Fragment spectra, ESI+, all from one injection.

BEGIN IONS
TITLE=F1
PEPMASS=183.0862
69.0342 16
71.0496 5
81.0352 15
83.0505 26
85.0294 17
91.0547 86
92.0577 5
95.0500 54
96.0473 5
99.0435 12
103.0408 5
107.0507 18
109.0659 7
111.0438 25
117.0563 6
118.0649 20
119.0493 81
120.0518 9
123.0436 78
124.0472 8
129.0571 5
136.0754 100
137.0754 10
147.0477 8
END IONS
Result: Ion formula C6H15O6+; adduct and structure open. Much of the strong signal is not assigned to this ion. tR 21 s.

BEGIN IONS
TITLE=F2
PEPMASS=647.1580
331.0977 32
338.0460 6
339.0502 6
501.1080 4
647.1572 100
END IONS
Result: [M+Na]+ of C28H32O16; probably isorhamnetin-3-O-rutinoside, COc1cc(-c2oc3cc(O)cc(O)c3c(=O)c2OC2OC(COC3OC(C)C(O)C(O)C3O)C(O)C(O)C2O)ccc1O or a near isomer. Likely class: Flavonoids. tR 240 s.
Fragment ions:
  339.0502 = C18H11O7+
  647.1572 = precursor

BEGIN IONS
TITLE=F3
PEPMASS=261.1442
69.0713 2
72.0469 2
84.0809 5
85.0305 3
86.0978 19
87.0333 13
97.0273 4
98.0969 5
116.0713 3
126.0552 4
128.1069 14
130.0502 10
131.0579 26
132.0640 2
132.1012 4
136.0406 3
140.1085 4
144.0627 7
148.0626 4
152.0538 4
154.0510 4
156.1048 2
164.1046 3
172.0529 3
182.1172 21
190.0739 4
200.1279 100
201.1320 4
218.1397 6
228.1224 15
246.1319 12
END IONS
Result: Tentative composition C11H21N2O5+. tR 27 s.
Fragment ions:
  84.0809 = C5H10N+ (loss of C6H11NO5)
  98.0969 = C6H12N+ (loss of C5H9NO5)
  126.0552 = C6H8NO2+ (loss of C5H13NO3)
  128.1069 = C7H14NO+ (loss of C4H7NO4)
  130.0502 = C5H8NO3+ (loss of C6H13NO2)
  132.1012 = C6H14NO2+ (loss of C5H7NO3)
  182.1172 = C10H16NO2+ (loss of CH5NO3)
  200.1279 = C10H18NO3+ (loss of CH3NO2)
  218.1397 = C10H20NO4+ (loss of HNCO)

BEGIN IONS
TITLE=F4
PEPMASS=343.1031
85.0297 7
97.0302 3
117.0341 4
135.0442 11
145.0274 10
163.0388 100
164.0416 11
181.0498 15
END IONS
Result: Tentatively Caffeic acid hexoside, O=C(C=Cc1ccc(O)c(O)c1)OC1OC(CO)C(O)C(O)C1O or a related isomer (C15H18O9, [M+H]+). Likely class: Cinnamic acids and derivatives. tR 109 s.
Possible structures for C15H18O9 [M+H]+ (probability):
  Caffeic acid hexoside, O=C(C=Cc1ccc(O)c(O)c1)OC1OC(CO)C(O)C(O)C1O 0.60
  Caffeic acid 3-glucoside, O=C(O)C=Cc1ccc(O)c(OC2OC(CO)C(O)C(O)C2O)c1 0.04
  not listed 0.36
Fragment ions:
  117.0341 = C8H5O+
  135.0442 = C8H7O2+
  145.0274 = C9H5O2+ (loss of C6H14O7)
  163.0388 = C9H7O3+ (loss of C6H12O6)
  181.0498 = C9H9O4+ (loss of C6H10O5)

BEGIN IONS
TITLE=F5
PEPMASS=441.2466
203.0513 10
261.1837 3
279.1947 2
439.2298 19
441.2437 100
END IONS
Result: C21H38NaO8+; most likely C21H38O8 as [M+Na]+. No structure assigned. tR 264 s.

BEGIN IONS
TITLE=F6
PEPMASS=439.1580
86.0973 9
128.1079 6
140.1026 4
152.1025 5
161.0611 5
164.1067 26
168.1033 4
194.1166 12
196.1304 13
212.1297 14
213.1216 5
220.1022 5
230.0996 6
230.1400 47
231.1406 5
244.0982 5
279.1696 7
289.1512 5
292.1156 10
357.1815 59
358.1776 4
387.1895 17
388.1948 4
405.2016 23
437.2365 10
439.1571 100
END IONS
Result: Fragments with one fitting formula: 128.1079 C7H14NO+, 86.0973 C5H12N+. Possible markers: 86.0973 (leucine or isoleucine immonium). tR 207 s.

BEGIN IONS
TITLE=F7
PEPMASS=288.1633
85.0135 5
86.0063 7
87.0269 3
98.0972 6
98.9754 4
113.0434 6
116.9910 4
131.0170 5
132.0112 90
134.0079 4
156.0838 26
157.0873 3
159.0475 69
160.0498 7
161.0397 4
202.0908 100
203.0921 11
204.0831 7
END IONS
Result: Formula candidates: C14H26NO3S+ 0.77. Top candidate: [M+H]+ of C14H25NO3S. If C14H26NO3S+: main product ions: 204.0831 C12H14NS+, 202.0908 C9H16NO2S+, 159.0475 C7H11O2S+, 156.0838 C8H14NS+, 132.0112 C4H6NO2S+, 131.0170 C5H7O2S+, 98.0972 C6H12N+, 86.0063 C3H4NS+. tR 254 s.

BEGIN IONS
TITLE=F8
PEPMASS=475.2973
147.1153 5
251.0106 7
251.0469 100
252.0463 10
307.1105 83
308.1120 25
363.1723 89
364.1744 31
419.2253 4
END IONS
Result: C28H44O4P+; most likely C28H43O4P as [M+H]+. No structure assigned. Likely class: Organic phosphoric acids and derivatives. tR 495 s.
Possible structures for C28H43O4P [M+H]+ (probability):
  bis(2,4-ditert-butylphenyl) hydrogen phosphate, CC(C)(C)c1ccc(OP(=O)(O)Oc2ccc(C(C)(C)C)cc2C(C)(C)C)c(C(C)(C)C)c1 0.30
  bis(2,6-ditert-butylphenyl) hydrogen phosphate, CC(C)(C)c1cccc(C(C)(C)C)c1OP(=O)(O)Oc1c(C(C)(C)C)cccc1C(C)(C)C 0.07
  CC(C)(C)CC(C)(C)c1ccc(OP(=O)(O)Oc2ccc(C(C)(C)CC(C)(C)C)cc2)cc1 0.04
  bis(3,5-ditert-butylphenyl) hydrogen phosphate, CC(C)(C)c1cc(OP(=O)(O)Oc2cc(C(C)(C)C)cc(C(C)(C)C)c2)cc(C(C)(C)C)c1 0.03
  not listed 0.56
Fragment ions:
  251.0469 = C12H12O4P+
  307.1105 = C16H20O4P+ (loss of C12H24)
  363.1723 = C20H28O4P+ (loss of C8H16)

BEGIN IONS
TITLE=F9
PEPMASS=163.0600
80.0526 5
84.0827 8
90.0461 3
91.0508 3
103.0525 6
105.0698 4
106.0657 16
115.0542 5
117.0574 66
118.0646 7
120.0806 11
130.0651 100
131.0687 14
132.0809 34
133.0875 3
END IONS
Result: Unknown. tR 20 s.

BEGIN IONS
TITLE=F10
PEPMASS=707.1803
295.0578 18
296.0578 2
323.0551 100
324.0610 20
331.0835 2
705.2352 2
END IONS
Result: Tentative composition C32H35O18+. tR 208 s.
Fragment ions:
  323.0551 = C18H11O6+

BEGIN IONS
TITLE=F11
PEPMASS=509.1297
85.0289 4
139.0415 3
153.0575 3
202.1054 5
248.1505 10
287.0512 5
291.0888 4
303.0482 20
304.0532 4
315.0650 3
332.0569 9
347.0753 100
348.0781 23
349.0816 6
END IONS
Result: [M+H]+ of C23H24O13; probably Syringetin-3-O-glucoside, COc1cc(-c2oc3cc(O)cc(O)c3c(=O)c2OC2OC(CO)C(O)C(O)C2O)cc(OC)c1O or a near isomer. tR 244 s.
Possible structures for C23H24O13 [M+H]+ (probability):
  Syringetin-3-O-glucoside, COc1cc(-c2oc3cc(O)cc(O)c3c(=O)c2OC2OC(CO)C(O)C(O)C2O)cc(OC)c1O 0.15
  not listed 0.85
Fragment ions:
  303.0482 = C15H11O7+
  347.0753 = C17H15O8+ (loss of C6H10O5)

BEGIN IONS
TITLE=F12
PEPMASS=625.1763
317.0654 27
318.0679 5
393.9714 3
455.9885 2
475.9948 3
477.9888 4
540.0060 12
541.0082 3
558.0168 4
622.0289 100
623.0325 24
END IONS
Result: Ion formula C28H33O16+; adduct and structure open. Much of the strong signal is not assigned to this ion. tR 238 s.

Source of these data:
Source given for the study: food metagenome
Instrument: maXis
Extract: ethanol extraction
Material: everberry probiotic smoothie
Method: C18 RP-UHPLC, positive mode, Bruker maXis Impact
Beverage category: fleshy fruit
Dataset: GFOP beverage
MassIVE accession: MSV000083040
